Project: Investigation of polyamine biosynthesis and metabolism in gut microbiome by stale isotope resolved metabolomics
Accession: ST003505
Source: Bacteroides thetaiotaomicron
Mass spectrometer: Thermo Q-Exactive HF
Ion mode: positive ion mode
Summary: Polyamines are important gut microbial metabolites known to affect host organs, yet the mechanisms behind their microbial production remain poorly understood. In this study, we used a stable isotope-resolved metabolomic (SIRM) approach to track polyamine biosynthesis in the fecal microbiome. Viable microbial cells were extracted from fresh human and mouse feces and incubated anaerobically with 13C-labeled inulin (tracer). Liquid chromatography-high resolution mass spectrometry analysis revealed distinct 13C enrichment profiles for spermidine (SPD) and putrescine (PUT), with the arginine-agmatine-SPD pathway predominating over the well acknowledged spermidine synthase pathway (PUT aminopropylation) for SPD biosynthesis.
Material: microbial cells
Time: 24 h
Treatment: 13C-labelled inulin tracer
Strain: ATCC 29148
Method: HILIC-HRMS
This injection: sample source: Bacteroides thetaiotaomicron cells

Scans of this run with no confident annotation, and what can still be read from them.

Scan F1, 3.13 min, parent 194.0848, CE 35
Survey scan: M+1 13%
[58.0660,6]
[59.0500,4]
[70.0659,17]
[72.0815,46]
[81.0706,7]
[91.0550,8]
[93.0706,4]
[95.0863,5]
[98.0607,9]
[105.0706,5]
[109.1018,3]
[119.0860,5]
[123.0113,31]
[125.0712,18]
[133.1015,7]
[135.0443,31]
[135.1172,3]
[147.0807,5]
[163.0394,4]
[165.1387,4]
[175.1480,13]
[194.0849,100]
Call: Best ion formula, uncertain: C7H16NO3S+. This spectrum alone may not be enough to confirm it.
Candidates, with the chance of each: C=C[N+](C)(C)CCCS(=O)(=O)O as [M]+ (in silico), p=0.11 | 3-[2-hydroxypropyl(methyl)amino]propane-1-sulfonic acid, CC(O)CN(C)CCCS(=O)(=O)O as [M+H-H2O]+, p=0.06 | C[N+](C)(CCO)CCCS(=O)(=O)[O-] as [M+H-H2O]+, p=0.04 | not listed, p=0.79

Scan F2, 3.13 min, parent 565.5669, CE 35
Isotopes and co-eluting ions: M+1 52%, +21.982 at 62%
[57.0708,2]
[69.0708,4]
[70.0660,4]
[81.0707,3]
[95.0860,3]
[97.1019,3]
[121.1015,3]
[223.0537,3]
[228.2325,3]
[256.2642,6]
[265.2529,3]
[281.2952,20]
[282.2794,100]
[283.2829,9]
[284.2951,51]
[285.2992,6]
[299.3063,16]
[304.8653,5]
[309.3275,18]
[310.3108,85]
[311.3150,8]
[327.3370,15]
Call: Likely N-[2-(hexadecanoylamino)ethyl]octadecanamide, CCCCCCCCCCCCCCCCCC(=O)NCCNC(=O)CCCCCCCCCCCCCCC or a close isomer (C36H72N2O2, [M+H]+).
Candidates for C36H72N2O2 [M+H]+, with the chance of each: N-[2-(hexadecanoylamino)ethyl]octadecanamide, CCCCCCCCCCCCCCCCCC(=O)NCCNC(=O)CCCCCCCCCCCCCCC, p=0.71 | not listed, p=0.29

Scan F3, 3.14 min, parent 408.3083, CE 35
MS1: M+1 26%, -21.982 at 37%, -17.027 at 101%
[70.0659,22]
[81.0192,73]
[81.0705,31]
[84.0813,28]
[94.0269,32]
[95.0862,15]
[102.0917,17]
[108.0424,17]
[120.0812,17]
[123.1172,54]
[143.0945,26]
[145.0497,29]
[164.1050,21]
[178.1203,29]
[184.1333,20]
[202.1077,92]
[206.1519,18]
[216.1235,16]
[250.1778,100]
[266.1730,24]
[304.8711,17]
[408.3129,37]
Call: Fragments with one fitting formula: 123.1172 C9H15+, 84.0813 C5H10N+, 81.0705 C6H9+. Often a marker: 84.0813 (lysine or pipecolate immonium); isomers are possible. Formula: undetermined. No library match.

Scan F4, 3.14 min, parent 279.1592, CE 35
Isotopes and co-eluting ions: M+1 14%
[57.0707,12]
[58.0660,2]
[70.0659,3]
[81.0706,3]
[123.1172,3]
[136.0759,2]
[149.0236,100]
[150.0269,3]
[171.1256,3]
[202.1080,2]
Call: Likely formula C16H22O4 ([M+H]+, ion C16H23O4+). Likely class: Benzene and substituted derivatives.
Candidates for C16H22O4 [M+H]+, with the chance of each: Dibutyl phthalate, CCCCOC(=O)c1ccccc1C(=O)OCCCC, p=0.30 | Diisobutyl phthalate, CC(C)COC(=O)c1ccccc1C(=O)OCC(C)C, p=0.08 | not listed, p=0.62

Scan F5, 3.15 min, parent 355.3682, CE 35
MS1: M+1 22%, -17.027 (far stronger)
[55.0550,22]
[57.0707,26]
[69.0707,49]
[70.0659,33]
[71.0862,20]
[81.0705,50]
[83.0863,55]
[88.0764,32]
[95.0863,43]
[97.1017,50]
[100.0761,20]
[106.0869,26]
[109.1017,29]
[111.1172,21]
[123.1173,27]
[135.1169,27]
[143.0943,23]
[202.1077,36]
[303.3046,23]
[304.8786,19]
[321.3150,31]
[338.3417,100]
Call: Mass differences fit NH3 to 338.3417. Ion formula C22H47N2O+; adduct and structure open.

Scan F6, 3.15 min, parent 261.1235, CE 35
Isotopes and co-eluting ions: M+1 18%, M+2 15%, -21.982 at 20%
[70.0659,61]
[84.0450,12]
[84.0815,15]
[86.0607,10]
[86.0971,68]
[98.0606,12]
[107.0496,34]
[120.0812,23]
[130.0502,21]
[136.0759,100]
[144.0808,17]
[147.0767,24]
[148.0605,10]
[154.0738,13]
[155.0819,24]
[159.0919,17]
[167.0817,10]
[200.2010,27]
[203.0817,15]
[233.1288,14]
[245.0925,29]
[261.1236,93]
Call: Mass differences fit CO to 233.1288. Ion formula C14H17N2O3+; adduct and structure open. A better scan would help confirm this.

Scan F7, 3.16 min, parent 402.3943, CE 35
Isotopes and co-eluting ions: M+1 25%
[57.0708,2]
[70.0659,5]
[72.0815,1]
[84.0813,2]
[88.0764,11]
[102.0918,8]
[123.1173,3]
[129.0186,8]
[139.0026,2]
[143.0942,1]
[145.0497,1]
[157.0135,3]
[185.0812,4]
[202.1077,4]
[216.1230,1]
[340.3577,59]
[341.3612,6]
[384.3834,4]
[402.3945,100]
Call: Likely formula C24H51NO3 ([M+H]+, ion C24H52NO3+).
Candidates for C24H51NO3 [M+H]+, with the chance of each: 2-[2-(2-hydroxyethoxy)ethyl-octadecylamino]ethanol, CCCCCCCCCCCCCCCCCCN(CCO)CCOCCO, p=0.29 | not listed, p=0.71

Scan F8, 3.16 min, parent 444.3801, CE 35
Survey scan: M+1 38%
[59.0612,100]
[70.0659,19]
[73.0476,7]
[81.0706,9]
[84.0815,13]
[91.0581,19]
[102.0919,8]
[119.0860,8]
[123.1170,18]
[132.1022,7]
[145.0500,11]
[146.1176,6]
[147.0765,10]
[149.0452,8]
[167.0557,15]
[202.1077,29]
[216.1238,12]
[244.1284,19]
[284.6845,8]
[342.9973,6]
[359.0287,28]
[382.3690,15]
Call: Fragments with one fitting formula: 123.1170 C9H15+, 84.0815 C5H10N+, 70.0659 C4H8N+. Often a marker: 70.0659 (proline immonium); isomers are possible. Formula: undetermined. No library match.

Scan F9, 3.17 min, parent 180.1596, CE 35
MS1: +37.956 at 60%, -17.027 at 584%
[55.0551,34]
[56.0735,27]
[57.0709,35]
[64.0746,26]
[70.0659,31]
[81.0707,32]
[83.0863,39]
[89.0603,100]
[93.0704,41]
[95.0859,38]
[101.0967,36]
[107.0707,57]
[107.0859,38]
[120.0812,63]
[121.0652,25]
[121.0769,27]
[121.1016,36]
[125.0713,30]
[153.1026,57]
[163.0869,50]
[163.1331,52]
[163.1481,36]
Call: Mass differences fit NH3 to 163.1331. Best ion formula, uncertain: C8H22NO3+.

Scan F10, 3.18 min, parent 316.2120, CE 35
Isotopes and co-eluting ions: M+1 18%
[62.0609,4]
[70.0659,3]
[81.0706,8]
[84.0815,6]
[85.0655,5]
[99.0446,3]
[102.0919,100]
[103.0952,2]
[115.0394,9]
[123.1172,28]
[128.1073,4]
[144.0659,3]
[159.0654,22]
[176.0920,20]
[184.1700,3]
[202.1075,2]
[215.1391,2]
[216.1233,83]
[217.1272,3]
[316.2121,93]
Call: [M+H]+ of C16H29NO5; best candidate, uncertain: COC(=O)CCC(=O)OCCN1C(C)(C)CC(O)CC1(C)C.
Candidates for C16H29NO5 [M+H]+, with the chance of each: COC(=O)CCC(=O)OCCN1C(C)(C)CC(O)CC1(C)C, p=0.62 | C=C(CC(=O)OC)OOCCN1C(C)(C)CC(O)CC1(C)C, p=0.07 | COC(=O)CCC(=O)OCCN1C(C)(C)CCC(O)C1(C)C, p=0.05 | not listed, p=0.26

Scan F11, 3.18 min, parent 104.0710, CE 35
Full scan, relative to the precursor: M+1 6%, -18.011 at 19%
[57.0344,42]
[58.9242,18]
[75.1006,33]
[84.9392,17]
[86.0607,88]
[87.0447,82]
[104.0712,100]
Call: Mass differences fit NH3 to 87.0447, H2O to 86.0607. [M+H]+ of C4H9NO2; best candidate, uncertain: 3-aminoisobutanoic acid, CC(CN)C(=O)O. Likely class: Carboxylic acids and derivatives.
Candidates for C4H9NO2 [M+H]+, with the chance of each: 3-aminoisobutanoic acid, CC(CN)C(=O)O, p=0.67 | not listed, p=0.33

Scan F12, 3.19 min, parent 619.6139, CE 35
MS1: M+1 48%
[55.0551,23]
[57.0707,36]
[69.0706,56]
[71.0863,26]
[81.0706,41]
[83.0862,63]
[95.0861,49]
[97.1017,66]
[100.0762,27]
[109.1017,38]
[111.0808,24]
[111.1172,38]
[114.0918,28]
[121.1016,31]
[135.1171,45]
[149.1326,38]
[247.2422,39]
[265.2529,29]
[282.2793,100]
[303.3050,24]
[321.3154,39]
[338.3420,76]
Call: Best ion formula, uncertain: C40H79N2O2+.

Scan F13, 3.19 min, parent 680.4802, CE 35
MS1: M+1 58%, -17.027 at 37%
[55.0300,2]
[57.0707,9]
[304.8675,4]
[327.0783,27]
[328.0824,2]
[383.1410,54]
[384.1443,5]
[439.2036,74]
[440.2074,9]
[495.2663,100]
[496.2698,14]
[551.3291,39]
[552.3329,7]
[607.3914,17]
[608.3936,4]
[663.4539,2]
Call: [M+NH4]+ of C42H63O4P, probably Tris(2,4-di-tert-butylphenyl)phosphate, CC(C)(C)c1ccc(OP(=O)(Oc2ccc(C(C)(C)C)cc2C(C)(C)C)Oc2ccc(C(C)(C)C)cc2C(C)(C)C)c(C(C)(C)C)c1. Likely class: Organic phosphoric acids and derivatives.
Candidates for C42H63O4P [M+NH4]+, with the chance of each: Tris(2,4-di-tert-butylphenyl)phosphate, CC(C)(C)c1ccc(OP(=O)(Oc2ccc(C(C)(C)C)cc2C(C)(C)C)Oc2ccc(C(C)(C)C)cc2C(C)(C)C)c(C(C)(C)C)c1, p=0.85 | not listed, p=0.15

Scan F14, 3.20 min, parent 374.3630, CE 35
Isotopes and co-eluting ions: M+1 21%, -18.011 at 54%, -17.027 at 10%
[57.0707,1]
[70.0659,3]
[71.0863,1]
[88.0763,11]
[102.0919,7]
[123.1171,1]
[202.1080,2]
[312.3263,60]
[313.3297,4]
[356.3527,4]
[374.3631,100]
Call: [M+H]+ of C22H47NO3; a weak lead is 2-[hexadecyl-[2-(2-hydroxyethoxy)ethyl]amino]ethanol, CCCCCCCCCCCCCCCCN(CCO)CCOCCO or something close to it.
Candidates for C22H47NO3 [M+H]+, with the chance of each: 2-[hexadecyl-[2-(2-hydroxyethoxy)ethyl]amino]ethanol, CCCCCCCCCCCCCCCCN(CCO)CCOCCO, p=0.61 | not listed, p=0.39

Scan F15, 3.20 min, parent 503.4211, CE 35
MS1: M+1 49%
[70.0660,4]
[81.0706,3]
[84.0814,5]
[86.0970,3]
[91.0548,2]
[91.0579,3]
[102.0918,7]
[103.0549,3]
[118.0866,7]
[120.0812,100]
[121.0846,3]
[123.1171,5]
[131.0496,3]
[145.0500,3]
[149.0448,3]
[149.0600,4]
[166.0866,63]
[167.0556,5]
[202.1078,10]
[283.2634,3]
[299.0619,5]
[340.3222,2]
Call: Likely formula C31H51NO3 ([M+NH4]+, ion C31H55N2O3+).

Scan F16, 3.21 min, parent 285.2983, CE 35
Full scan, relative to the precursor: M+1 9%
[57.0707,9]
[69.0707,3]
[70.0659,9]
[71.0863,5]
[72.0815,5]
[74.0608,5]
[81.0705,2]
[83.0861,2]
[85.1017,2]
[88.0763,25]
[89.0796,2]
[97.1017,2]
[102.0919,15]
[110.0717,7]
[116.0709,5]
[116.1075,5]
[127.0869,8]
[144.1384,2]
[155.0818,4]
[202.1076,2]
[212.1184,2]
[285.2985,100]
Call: Fragments with one fitting formula: 74.0608 C3H8NO+, 72.0815 C4H10N+, 70.0659 C4H8N+. Often a marker: 70.0659 (proline immonium); isomers are possible. Formula: undetermined. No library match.

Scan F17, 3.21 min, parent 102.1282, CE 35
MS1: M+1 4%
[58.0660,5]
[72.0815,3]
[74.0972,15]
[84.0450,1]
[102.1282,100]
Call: Mass differences fit C2H4 to 74.0972. [M+H]+ of C6H15N; best candidate, uncertain: Triethylamine, CCN(CC)CC.
Candidates for C6H15N [M+H]+, with the chance of each: Triethylamine, CCN(CC)CC, p=0.55 | not listed, p=0.45

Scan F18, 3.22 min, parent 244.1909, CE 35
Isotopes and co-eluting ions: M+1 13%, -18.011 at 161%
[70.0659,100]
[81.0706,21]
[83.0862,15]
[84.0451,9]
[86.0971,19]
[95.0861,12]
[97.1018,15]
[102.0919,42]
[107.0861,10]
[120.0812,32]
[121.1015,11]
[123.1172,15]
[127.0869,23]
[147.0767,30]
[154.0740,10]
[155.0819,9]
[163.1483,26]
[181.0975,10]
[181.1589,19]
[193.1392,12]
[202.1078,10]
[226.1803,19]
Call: Mass differences fit H2O to 226.1803. Best ion formula, uncertain: C13H26NO3+.

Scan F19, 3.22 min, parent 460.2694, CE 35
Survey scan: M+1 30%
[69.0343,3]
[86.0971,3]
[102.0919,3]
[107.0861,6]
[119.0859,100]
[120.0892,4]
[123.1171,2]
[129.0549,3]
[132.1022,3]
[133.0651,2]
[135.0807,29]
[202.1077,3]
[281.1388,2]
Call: Fragments with one fitting formula: 135.0807 C9H11O+, 119.0859 C9H11+, 107.0861 C8H11+. Ranked ion formulas (unconfirmed): C26H38NO6+ 0.89. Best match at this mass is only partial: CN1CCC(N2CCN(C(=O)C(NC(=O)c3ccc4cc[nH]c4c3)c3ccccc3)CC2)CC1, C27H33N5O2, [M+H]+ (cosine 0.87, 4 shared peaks).

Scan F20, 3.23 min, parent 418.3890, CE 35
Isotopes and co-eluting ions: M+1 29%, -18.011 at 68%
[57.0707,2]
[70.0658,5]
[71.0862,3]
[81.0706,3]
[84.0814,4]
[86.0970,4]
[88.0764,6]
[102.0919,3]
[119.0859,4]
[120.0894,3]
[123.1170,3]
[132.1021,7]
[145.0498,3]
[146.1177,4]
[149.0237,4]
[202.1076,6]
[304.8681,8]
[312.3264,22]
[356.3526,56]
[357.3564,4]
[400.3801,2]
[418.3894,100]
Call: Best ion formula, uncertain: C24H52NO4+. Likely class: Organonitrogen compounds.

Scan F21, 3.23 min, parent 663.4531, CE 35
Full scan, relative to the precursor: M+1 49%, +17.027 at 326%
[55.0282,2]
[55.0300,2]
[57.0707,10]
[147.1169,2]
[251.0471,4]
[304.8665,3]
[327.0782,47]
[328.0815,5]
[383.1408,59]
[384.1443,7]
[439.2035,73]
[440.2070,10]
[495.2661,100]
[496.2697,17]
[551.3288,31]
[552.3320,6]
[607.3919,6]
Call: Likely Tris(2,4-di-tert-butylphenyl)phosphate, CC(C)(C)c1ccc(OP(=O)(Oc2ccc(C(C)(C)C)cc2C(C)(C)C)Oc2ccc(C(C)(C)C)cc2C(C)(C)C)c(C(C)(C)C)c1 or a close isomer (C42H63O4P, [M+H]+).

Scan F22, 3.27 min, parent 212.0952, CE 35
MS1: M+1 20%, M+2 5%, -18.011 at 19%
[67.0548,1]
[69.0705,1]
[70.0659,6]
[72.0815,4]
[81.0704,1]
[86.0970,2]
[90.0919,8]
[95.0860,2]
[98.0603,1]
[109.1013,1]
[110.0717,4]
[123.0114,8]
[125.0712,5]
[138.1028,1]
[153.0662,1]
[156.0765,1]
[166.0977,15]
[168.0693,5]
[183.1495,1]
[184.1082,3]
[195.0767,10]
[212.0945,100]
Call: Best ion formula, uncertain: C7H18NO4S+.
